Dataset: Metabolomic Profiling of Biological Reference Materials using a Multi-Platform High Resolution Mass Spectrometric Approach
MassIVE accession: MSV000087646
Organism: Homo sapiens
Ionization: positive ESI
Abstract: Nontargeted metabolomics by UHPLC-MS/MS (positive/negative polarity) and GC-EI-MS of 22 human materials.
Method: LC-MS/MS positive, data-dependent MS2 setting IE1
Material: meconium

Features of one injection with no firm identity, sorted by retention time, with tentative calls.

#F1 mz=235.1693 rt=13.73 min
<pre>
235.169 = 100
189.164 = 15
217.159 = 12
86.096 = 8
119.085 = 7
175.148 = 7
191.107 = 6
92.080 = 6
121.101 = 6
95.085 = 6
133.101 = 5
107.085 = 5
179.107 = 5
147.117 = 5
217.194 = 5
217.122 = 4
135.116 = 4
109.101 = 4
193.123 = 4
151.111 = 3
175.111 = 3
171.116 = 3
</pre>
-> Precursor loses H2O to 217.159, CH2O2 to 189.164, C4H8 to 179.107, C2H4O2 to 175.148. By mass alone: 147.117 C11H15+, 135.116 C10H15+, 133.101 C10H13+, 121.101 C9H13+, 119.085 C9H11+, 109.101 C8H13+, 107.085 C8H11+, 95.085 C7H11+, 86.096 C5H12N+. Often a marker: 86.096 (leucine or isoleucine immonium); isomers are possible. No formula scored well. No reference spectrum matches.

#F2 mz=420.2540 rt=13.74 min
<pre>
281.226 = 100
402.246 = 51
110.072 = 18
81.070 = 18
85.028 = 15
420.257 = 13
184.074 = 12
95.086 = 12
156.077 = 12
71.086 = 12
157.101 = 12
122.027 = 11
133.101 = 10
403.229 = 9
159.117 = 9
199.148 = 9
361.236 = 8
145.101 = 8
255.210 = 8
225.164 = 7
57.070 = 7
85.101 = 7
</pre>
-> By mass alone: 159.117 C12H15+, 157.101 C12H13+, 156.077 C6H10N3O2+, 145.101 C11H13+, 133.101 C10H13+, 110.072 C5H8N3+, 95.086 C7H11+, 85.101 C6H13+, 85.028 C4H5O2+, 81.070 C6H9+, 71.086 C5H11+, 57.070 C4H9+. Often a marker: 110.072 (histidine immonium); isomers are possible. No formula scored well. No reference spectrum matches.

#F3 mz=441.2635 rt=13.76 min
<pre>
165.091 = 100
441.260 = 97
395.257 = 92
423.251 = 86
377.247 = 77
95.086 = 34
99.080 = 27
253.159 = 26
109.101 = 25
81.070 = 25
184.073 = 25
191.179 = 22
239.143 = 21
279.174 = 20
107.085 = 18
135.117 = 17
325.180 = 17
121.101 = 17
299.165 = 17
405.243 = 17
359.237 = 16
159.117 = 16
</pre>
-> Precursor loses 2 H2O to 405.243, CH2O2 to 395.257, CH2O2 + H2O to 377.247. By mass alone: 165.091 C10H13O2+, 159.117 C12H15+, 135.117 C10H15+, 121.101 C9H13+, 109.101 C8H13+, 107.085 C8H11+, 99.080 C6H11O+, 95.086 C7H11+, 81.070 C6H9+. No formula scored well. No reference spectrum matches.

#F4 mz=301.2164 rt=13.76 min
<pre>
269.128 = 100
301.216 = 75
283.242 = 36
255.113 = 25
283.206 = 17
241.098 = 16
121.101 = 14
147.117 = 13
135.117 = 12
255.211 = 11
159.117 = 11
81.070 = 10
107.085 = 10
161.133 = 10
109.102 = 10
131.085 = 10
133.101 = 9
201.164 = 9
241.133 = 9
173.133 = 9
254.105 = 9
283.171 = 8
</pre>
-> The ion is C20H29O2+.

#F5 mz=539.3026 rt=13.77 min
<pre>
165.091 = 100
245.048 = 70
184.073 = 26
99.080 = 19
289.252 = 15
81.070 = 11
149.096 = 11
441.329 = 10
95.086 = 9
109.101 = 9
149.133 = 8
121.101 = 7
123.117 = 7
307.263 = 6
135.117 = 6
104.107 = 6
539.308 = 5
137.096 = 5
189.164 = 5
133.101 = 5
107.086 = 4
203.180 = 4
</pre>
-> By mass alone: 165.091 C10H13O2+, 149.133 C11H17+, 149.096 C10H13O+, 137.096 C9H13O+, 135.117 C10H15+, 123.117 C9H15+, 121.101 C9H13+, 109.101 C8H13+, 104.107 C5H14NO+, 99.080 C6H11O+, 95.086 C7H11+, 81.070 C6H9+. Candidate ion formulas, none certain: C31H44N2O4P+ 0.40; C29H47O7S+ 0.24. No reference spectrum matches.

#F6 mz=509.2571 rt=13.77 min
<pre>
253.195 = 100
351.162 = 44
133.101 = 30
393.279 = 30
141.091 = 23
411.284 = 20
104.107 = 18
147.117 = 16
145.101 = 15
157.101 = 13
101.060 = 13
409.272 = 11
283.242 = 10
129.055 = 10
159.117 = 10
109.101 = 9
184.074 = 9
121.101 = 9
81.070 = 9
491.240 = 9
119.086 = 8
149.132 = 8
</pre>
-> By mass alone: 159.117 C12H15+, 157.101 C12H13+, 149.132 C11H17+, 147.117 C11H15+, 145.101 C11H13+, 141.091 C8H13O2+, 133.101 C10H13+, 129.055 C6H9O3+, 121.101 C9H13+, 119.086 C9H11+, 109.101 C8H13+, 104.107 C5H14NO+, 101.060 C5H9O2+, 81.070 C6H9+. Often a marker: 104.107 (choline); isomers are possible. No formula scored well. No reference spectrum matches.

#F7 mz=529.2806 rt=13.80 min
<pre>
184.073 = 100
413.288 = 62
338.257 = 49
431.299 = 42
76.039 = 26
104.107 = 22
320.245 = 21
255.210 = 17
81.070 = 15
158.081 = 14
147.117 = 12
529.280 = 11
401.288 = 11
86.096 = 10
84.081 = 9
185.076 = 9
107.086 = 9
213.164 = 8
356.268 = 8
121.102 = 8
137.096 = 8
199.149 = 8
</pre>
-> By mass alone: 158.081 C7H12NO3+, 137.096 C9H13O+, 121.102 C9H13+, 107.086 C8H11+, 104.107 C5H14NO+, 86.096 C5H12N+, 84.081 C5H10N+, 81.070 C6H9+, 76.039 C2H6NO2+. Often a marker: 104.107 (choline); isomers are possible. No formula scored well. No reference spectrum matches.

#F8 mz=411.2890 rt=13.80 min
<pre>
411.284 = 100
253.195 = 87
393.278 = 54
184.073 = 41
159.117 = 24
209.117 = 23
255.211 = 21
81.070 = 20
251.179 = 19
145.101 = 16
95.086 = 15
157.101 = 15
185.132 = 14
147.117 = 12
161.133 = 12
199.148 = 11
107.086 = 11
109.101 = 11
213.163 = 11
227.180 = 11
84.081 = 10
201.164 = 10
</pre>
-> Precursor loses H2O to 393.278. By mass alone: 161.133 C12H17+, 159.117 C12H15+, 157.101 C12H13+, 147.117 C11H15+, 145.101 C11H13+, 109.101 C8H13+, 107.086 C8H11+, 95.086 C7H11+, 84.081 C5H10N+, 81.070 C6H9+. No formula scored well. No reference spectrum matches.

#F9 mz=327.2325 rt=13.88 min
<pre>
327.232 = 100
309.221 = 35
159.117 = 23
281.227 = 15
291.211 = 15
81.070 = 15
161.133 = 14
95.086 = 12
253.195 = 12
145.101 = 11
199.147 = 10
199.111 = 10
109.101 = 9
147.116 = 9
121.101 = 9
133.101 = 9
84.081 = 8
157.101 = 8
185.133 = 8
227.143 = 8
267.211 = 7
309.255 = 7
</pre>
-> Precursor loses H2O to 309.221, 2 H2O to 291.211, CH2O2 to 281.227, C2H4O2 to 267.211. By mass alone: 161.133 C12H17+, 159.117 C12H15+, 157.101 C12H13+, 145.101 C11H13+, 133.101 C10H13+, 121.101 C9H13+, 109.101 C8H13+, 95.086 C7H11+, 84.081 C5H10N+, 81.070 C6H9+. Often a marker: 84.081 (lysine or pipecolate immonium); isomers are possible. No formula scored well. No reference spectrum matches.

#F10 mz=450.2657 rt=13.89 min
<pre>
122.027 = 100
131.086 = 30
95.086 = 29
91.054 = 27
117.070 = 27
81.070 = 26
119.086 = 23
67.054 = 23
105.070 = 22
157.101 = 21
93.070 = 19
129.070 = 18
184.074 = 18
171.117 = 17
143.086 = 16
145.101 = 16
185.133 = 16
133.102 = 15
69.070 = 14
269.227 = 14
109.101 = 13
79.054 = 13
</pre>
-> By mass alone: 171.117 C13H15+, 157.101 C12H13+, 145.101 C11H13+, 143.086 C11H11+, 133.102 C10H13+, 131.086 C10H11+, 129.070 C10H9+, 119.086 C9H11+, 117.070 C9H9+, 109.101 C8H13+, 105.070 C8H9+, 95.086 C7H11+, 93.070 C7H9+, 91.054 C7H7+, 81.070 C6H9+, 79.054 C6H7+, 69.070 C5H9+, 67.054 C5H7+. Often a marker: 91.054 (benzyl or tropylium); isomers are possible. Candidate ion formulas, none certain: C25H40NO4S+ 0.29. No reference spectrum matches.

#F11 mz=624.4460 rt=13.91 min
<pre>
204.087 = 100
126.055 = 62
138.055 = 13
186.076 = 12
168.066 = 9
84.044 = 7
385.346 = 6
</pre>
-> C35H62NO8+; most likely C35H61NO8 as [M+H]+. No structure assigned.
Peak assignments: 84.044 C4H6NO+ | 126.055 C6H8NO2+ | 138.055 C7H8NO2+ | 168.066 C8H10NO3+ | 186.076 C8H12NO4+ | 204.087 C8H14NO5+ | 385.346 C27H45O+

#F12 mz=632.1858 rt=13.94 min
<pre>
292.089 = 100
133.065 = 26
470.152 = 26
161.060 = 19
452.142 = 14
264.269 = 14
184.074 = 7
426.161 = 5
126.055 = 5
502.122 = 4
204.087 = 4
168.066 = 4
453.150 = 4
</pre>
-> By mass alone: 126.055 C6H8NO2+. No formula scored well. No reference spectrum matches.

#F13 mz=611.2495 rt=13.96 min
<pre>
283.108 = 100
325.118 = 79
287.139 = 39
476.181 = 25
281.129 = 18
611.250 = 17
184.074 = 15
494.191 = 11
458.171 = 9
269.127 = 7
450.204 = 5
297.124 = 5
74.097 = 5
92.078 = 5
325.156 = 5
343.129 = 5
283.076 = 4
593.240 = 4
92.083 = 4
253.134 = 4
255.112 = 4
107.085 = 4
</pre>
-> C34H35N4O7+; most likely C34H34N4O7 as [M+H]+. No structure assigned.
Structure candidates for C34H34N4O7 [M+H]+, most likely first: C=CC1=C(C)C(=O)N=C1C=c1[nH]c(=Cc2[nH]c(C(=O)c3[nH]c(C=O)c(C=C)c3C)c(C)c2CCC(=O)O)c(CCC(=O)O)c1C: 0.15 | C=CC1=C(C)C(C=c2[nH]c(=Cc3[nH]c(C(=O)c4[nH]c(C=O)c(C)c4C=C)c(C)c3CCC(=O)O)c(CCC(=O)O)c2C)=NC1=O: 0.07 | C=CC1=C(C)C(C(=O)C2N=C(C=C3NC(=O)C(C)=C3CCC(=O)O)C(CCC(=O)O)=C2C)=NC1=Cc1[nH]c(C=O)c(C=C)c1C: 0.04 | not listed: 0.74
Peak assignments: 74.097 C4H12N+ | 281.129 C17H17N2O2+ | 283.076 C20H11O2+ | 283.108 C16H15N2O3+ | 287.139 C16H19N2O3+ | 297.124 C17H17N2O3+ | 325.118 C18H17N2O4+ | 343.129 C18H19N2O5+ | 458.171 C26H24N3O5+ (loss of C8H11NO2) | 476.181 C26H26N3O6+ (loss of C8H9NO) | 494.191 C26H28N3O7+ (loss of C8H7N) | 593.240 C34H33N4O6+ (loss of H2O) | 611.250 precursor

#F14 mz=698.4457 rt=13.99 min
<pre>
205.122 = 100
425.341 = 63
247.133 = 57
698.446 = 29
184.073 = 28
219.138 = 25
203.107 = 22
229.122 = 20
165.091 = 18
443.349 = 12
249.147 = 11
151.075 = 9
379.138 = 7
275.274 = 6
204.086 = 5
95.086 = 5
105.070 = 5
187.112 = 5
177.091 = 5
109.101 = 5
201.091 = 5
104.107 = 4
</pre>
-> Candidate ion formulas, none certain: C37H64NO11+ 0.62. The first would be C37H60O11 as [M+NH4]+. If C37H64NO11+: fragments: 425.341 C29H45O2+, 379.138 C19H23O8+, 275.274 C20H35+, 247.133 C15H19O3+, 229.122 C15H17O2+, 219.138 C14H19O2+, 205.122 C13H17O2+, 204.086 C8H14NO5+, 203.107 C13H15O2+, 201.091 C13H13O2+, 187.112 C13H15O+, 177.091 C11H13O2+, 165.091 C10H13O2+, 151.075 C9H11O2+, 109.101 C8H13+, 105.070 C8H9+, 95.086 C7H11+. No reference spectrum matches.

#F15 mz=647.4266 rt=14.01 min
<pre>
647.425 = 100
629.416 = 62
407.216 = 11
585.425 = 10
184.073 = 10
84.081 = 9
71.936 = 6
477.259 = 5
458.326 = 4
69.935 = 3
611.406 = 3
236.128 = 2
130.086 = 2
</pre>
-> Tentative composition C36H59N2O8+.
Peak assignments: 84.081 C5H10N+ | 184.073 C9H12O4+• | 407.216 C21H31N2O6+ | 458.326 C28H44NO4+ (loss of C8H15NO4) | 477.259 C25H37N2O7+ (loss of C11H22O) | 585.425 C35H57N2O5+ (loss of CH2O3) | 611.406 C36H55N2O6+ (loss of 2 H2O) | 629.416 C36H57N2O7+ (loss of H2O) | 647.425 precursor
